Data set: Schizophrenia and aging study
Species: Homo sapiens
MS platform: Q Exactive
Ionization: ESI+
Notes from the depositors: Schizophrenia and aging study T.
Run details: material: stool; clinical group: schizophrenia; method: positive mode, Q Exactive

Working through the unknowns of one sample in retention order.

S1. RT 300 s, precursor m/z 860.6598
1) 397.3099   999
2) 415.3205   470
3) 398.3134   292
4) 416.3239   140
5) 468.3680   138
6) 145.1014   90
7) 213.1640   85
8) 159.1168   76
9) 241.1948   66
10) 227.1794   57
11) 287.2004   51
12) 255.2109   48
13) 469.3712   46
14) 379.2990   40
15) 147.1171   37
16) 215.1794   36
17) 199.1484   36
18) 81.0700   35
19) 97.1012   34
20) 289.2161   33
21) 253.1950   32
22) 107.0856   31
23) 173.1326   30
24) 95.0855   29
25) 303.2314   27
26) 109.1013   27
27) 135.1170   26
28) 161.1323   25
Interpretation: Fragments with one fitting formula: 159.1168 C12H15+, 145.1014 C11H13+.

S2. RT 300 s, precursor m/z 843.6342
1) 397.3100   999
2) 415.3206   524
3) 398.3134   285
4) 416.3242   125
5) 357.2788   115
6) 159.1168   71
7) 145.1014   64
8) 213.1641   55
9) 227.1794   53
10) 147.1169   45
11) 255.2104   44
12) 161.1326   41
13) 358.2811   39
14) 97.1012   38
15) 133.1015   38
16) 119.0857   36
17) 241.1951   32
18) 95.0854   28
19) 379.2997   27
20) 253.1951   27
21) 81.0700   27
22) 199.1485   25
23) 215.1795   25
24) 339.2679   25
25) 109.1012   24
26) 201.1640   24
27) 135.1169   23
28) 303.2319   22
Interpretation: Fragments with one fitting formula: 159.1168 C12H15+, 145.1014 C11H13+.

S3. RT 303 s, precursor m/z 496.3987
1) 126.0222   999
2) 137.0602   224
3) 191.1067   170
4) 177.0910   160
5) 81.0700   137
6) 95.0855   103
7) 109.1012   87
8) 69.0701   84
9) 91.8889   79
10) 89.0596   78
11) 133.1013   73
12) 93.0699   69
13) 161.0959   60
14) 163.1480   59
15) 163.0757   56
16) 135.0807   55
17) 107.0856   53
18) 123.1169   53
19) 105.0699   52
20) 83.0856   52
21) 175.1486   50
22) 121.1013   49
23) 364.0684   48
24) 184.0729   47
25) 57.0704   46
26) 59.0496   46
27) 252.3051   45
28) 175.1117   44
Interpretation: Fragments with one fitting formula: 163.1480 C12H19+, 137.0602 C8H9O2+, 135.0807 C9H11O+, 133.1013 C10H13+, 123.1169 C9H15+, 109.1012 C8H13+, 107.0856 C8H11+, 105.0699 C8H9+, 95.0855 C7H11+, 93.0699 C7H9+, 89.0596 C4H9O2+, 83.0856 C6H11+, 81.0700 C6H9+, 69.0701 C5H9+.

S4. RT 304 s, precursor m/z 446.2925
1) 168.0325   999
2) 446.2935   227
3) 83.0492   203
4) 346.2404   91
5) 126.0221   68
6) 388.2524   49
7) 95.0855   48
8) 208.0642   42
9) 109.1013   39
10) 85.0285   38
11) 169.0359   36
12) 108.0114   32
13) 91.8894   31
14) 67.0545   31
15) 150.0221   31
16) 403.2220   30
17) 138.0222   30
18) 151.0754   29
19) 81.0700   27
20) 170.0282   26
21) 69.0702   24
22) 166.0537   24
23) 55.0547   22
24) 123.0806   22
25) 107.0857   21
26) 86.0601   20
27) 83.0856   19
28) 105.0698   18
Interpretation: Fragments with one fitting formula: 83.0492 C5H7O+. Candidate ion formulas, none certain: C23H44NO5S+ 0.40. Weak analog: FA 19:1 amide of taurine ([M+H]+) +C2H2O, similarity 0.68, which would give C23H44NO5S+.

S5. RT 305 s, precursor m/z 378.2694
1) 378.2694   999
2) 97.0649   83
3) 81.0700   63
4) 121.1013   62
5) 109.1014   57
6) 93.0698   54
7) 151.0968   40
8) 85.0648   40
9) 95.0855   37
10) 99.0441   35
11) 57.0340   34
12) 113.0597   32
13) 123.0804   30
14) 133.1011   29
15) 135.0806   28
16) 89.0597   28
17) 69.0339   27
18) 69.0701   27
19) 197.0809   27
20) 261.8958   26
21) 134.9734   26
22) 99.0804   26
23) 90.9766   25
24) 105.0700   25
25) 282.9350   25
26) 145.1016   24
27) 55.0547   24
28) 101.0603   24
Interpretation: Fragments with one fitting formula: 151.0968 C6H15O4+, 145.1016 C11H13+, 135.0806 C9H11O+, 133.1011 C10H13+, 123.0804 C8H11O+, 121.1013 C9H13+, 113.0597 C6H9O2+, 109.1014 C8H13+, 105.0700 C8H9+, 101.0603 C5H9O2+, 99.0804 C6H11O+, 99.0441 C5H7O2+, 97.0649 C6H9O+, 95.0855 C7H11+, 93.0698 C7H9+, 89.0597 C4H9O2+, 85.0648 C5H9O+, 81.0700 C6H9+, 69.0701 C5H9+, 69.0339 C4H5O+, 57.0340 C3H5O+, 55.0547 C4H7+. Possible markers: 89.0597 (polyethylene glycol unit).

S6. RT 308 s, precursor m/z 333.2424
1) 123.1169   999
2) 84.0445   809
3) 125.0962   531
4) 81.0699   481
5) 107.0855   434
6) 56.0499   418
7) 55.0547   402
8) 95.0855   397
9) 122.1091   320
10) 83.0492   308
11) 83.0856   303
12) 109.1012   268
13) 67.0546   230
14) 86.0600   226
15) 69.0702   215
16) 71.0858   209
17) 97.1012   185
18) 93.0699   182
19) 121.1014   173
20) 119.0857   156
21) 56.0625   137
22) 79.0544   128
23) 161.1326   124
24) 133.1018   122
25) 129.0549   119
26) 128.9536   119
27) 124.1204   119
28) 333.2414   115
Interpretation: C21H33O3+; most likely C21H32O3 as [M+H]+. No structure assigned.
Assigned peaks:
  55.0547 C4H7+
  67.0546 C5H7+
  69.0702 C5H9+
  71.0858 C5H11+
  79.0544 C6H7+
  81.0699 C6H9+
  83.0492 C5H7O+
  83.0856 C6H11+
  93.0699 C7H9+
  95.0855 C7H11+
  97.1012 C7H13+
  107.0855 C8H11+
  109.1012 C8H13+
  119.0857 C9H11+
  121.1014 C9H13+
  123.1169 C9H15+
  125.0962 C8H13O+
  129.0549 C6H9O3+
  133.1018 C10H13+
  161.1326 C12H17+ (loss of C9H16O3)
  333.2414 C21H33O3+ precursor
Possible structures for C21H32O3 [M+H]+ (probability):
  Methoxycoronarin D, C=C1CCC2C(C)(C)CCCC2(C)C1CC=C1CC(OC)OC1=O (0.31)
  other (0.69)

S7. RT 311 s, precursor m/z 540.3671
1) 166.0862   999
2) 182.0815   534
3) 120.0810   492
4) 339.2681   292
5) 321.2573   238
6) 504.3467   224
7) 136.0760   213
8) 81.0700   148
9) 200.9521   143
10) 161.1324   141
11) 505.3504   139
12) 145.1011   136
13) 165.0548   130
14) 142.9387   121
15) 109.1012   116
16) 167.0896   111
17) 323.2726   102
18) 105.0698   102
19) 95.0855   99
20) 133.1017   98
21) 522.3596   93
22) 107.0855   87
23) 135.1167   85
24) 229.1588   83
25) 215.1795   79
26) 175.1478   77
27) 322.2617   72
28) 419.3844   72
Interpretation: Best ion formula, uncertain: C33H50NO5+. A better scan would help confirm this.
Assigned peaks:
  81.0700 C6H9+
  95.0855 C7H11+
  105.0698 C8H9+
  107.0855 C8H11+
  109.1012 C8H13+
  120.0810 C8H10N+
  133.1017 C10H13+
  135.1167 C10H15+
  136.0760 C8H10NO+
  145.1011 C11H13+
  161.1324 C12H17+
  165.0548 C9H9O3+
  166.0862 C9H12NO2+
  175.1478 C13H19+
  182.0815 C9H12NO3+
  215.1795 C16H23+
  229.1588 C16H21O+
  321.2573 C24H33+
  323.2726 C24H35+
  339.2681 C24H35O+
  504.3467 C33H46NO3+ (loss of 2 H2O)
  522.3596 C33H48NO4+ (loss of H2O)
Possible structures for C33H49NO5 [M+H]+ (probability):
  tyrosinolithocholic acid, CC(CCC(=O)NC(Cc1ccc(O)cc1)C(=O)O)C1CCC2C3CCC4CC(O)CCC4(C)C3CCC12C (0.20)
  CC(CCC(=O)NC(Cc1ccc(O)cc1)C(=O)O)C1CCC2C3C(O)CC4CCCCC4(C)C3CCC12C (in silico) (0.03)
  other (0.77)

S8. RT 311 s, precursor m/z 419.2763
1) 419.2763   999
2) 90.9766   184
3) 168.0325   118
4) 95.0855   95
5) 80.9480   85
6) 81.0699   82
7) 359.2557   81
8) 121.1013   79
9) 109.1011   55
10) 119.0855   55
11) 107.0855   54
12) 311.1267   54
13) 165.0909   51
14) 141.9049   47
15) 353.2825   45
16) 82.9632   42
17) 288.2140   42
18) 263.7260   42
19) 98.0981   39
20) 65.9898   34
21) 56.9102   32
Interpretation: Best ion formula, uncertain: C23H40NaO5+. Another ion of the same compound would help confirm this.

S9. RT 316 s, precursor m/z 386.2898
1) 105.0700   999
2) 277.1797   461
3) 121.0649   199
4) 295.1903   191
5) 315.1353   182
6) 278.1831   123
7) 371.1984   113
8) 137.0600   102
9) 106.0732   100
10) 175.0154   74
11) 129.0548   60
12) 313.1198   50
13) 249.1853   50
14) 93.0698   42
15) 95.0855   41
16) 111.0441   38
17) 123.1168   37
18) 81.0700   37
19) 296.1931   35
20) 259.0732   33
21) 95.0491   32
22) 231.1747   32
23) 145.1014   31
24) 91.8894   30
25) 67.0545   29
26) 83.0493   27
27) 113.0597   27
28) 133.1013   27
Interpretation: Best ion formula, uncertain: C21H40NO5+.
Assigned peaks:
  93.0698 C7H9+
  95.0855 C7H11+
  105.0700 C8H9+
  121.0649 C8H9O+
  129.0548 C6H9O3+
  137.0600 C8H9O2+

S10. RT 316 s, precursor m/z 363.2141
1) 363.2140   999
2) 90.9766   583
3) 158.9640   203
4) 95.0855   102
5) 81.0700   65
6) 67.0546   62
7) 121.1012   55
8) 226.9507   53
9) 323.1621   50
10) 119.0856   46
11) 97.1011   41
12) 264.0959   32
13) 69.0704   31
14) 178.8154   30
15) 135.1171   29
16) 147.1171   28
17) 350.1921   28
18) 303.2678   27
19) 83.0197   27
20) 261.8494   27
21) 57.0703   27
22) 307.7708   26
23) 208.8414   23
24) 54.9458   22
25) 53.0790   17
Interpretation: The ion is C19H32NaO5+. Another ion of the same compound would help confirm this.

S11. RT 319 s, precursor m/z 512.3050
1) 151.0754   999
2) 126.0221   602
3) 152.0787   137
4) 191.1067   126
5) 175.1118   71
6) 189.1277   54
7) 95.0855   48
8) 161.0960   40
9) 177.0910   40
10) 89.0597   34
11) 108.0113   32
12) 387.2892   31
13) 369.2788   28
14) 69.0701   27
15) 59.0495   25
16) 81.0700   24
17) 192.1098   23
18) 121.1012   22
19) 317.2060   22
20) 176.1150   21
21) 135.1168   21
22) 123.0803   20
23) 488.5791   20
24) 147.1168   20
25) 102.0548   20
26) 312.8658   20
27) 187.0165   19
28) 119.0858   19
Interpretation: C27H46NO6S+; most likely C27H45NO6S as [M+H]+. No structure assigned.
Assigned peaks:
  95.0855 C7H11+
  126.0221 C2H8NO3S+
  151.0754 C9H11O2+
  161.0960 C11H13O+
  175.1118 C12H15O+
  189.1277 C13H17O+
  191.1067 C12H15O2+
Possible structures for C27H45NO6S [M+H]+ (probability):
  Cc1c(O)cc2c(c1C)OC(C)(CCCC(C)CCCC(C)CCC(=O)NCCS(=O)(=O)O)CC2 (in silico) (0.17)
  other (0.83)

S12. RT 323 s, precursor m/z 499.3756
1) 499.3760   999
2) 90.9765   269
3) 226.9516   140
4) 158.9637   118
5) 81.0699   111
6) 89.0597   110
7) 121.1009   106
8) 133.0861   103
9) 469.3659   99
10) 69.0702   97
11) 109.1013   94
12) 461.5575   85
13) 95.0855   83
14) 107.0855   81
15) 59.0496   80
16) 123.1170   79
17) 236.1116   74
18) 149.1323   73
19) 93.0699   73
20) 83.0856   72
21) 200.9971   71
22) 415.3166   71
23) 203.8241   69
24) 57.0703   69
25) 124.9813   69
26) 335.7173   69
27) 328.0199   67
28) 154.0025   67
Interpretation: Mass differences fit CH2O to 469.3659. Fragments with one fitting formula: 149.1323 C11H17+, 133.0861 C6H13O3+, 123.1170 C9H15+, 121.1009 C9H13+, 109.1013 C8H13+, 107.0855 C8H11+, 95.0855 C7H11+, 93.0699 C7H9+, 89.0597 C4H9O2+, 83.0856 C6H11+, 81.0699 C6H9+, 69.0702 C5H9+, 59.0496 C3H7O+, 57.0703 C4H9+. Possible markers: 133.0861 (polyethylene glycol unit), 89.0597 (polyethylene glycol unit).

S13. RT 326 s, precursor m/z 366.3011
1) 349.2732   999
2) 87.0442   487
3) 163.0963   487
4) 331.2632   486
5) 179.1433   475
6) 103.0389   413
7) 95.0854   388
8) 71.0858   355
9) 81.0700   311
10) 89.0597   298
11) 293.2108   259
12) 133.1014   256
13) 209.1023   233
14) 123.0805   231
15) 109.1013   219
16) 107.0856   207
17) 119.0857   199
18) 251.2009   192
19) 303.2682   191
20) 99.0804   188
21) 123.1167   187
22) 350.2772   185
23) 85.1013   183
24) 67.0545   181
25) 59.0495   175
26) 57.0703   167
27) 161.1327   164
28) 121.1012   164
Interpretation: Best ion formula, uncertain: C22H40NO3+.
Assigned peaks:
  57.0703 C4H9+
  59.0495 C3H7O+
  67.0545 C5H7+
  71.0858 C5H11+
  81.0700 C6H9+
  85.1013 C6H13+
  87.0442 C4H7O2+
  95.0854 C7H11+
  99.0804 C6H11O+
  103.0389 C4H7O3+
  107.0856 C8H11+
  109.1013 C8H13+
  119.0857 C9H11+
  121.1012 C9H13+
  123.0805 C8H11O+
  123.1167 C9H15+
  133.1014 C10H13+
  161.1327 C12H17+
  179.1433 C12H19O+ (loss of C10H21NO2)
  251.2009 C16H27O2+ (loss of C6H13NO)
  293.2108 C18H29O3+ (loss of C4H11N)
  303.2682 C21H35O+ (loss of CH5NO2)
  331.2632 C22H35O2+ (loss of H2O + NH3)
  349.2732 C22H37O3+ (loss of NH3)

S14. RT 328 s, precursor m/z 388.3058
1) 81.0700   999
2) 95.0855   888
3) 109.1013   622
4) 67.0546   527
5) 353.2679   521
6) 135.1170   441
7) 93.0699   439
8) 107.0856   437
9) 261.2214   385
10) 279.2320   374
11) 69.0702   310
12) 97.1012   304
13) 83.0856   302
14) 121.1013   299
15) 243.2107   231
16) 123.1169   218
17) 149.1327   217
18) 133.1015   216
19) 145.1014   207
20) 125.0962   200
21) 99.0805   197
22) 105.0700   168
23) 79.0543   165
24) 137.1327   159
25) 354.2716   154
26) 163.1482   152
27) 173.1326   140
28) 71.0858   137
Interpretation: C21H42NO5+; most likely C21H38O5 as [M+NH4]+. No structure assigned.
Assigned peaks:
  67.0546 C5H7+
  69.0702 C5H9+
  71.0858 C5H11+
  79.0543 C6H7+
  81.0700 C6H9+
  83.0856 C6H11+
  93.0699 C7H9+
  95.0855 C7H11+
  97.1012 C7H13+
  99.0805 C6H11O+
  105.0700 C8H9+
  107.0856 C8H11+
  109.1013 C8H13+
  121.1013 C9H13+
  123.1169 C9H15+
  125.0962 C8H13O+
  133.1015 C10H13+
  135.1170 C10H15+
  137.1327 C10H17+
  145.1014 C11H13+
  149.1327 C11H17+
  163.1482 C12H19+
  173.1326 C13H17+
  243.2107 C18H27+ (loss of C3H15NO5)
  261.2214 C18H29O+ (loss of C3H13NO4)
  279.2320 C18H31O2+ (loss of C3H11NO3)
  353.2679 C21H37O4+ (loss of H2O + NH3)

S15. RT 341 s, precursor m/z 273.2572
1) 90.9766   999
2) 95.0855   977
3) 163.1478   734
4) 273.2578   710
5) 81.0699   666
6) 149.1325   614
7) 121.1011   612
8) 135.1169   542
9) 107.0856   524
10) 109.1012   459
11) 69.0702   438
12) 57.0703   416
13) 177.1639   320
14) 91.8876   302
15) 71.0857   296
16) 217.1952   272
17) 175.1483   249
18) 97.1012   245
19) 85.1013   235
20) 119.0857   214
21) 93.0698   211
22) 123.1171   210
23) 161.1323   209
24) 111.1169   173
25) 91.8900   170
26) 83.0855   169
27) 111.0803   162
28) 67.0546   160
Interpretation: The ion is C20H33+.
Assigned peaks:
  57.0703 C4H9+
  67.0546 C5H7+
  69.0702 C5H9+
  71.0857 C5H11+
  81.0699 C6H9+ (loss of C14H24)
  83.0855 C6H11+ (loss of C14H22)
  85.1013 C6H13+ (loss of C14H20)
  93.0698 C7H9+ (loss of C13H24)
  95.0855 C7H11+ (loss of C13H22)
  97.1012 C7H13+ (loss of C13H20)
  107.0856 C8H11+ (loss of C12H22)
  109.1012 C8H13+ (loss of C12H20)
  111.1169 C8H15+ (loss of C12H18)
  119.0857 C9H11+ (loss of C11H22)
  121.1011 C9H13+ (loss of C11H20)
  123.1171 C9H15+ (loss of C11H18)
  135.1169 C10H15+ (loss of C10H18)
  149.1325 C11H17+ (loss of C9H16)
  161.1323 C12H17+ (loss of C8H16)
  163.1478 C12H19+ (loss of C8H14)
  175.1483 C13H19+ (loss of C7H14)
  177.1639 C13H21+ (loss of C7H12)
  217.1952 C16H25+ (loss of C4H8)
  273.2578 C20H33+ precursor
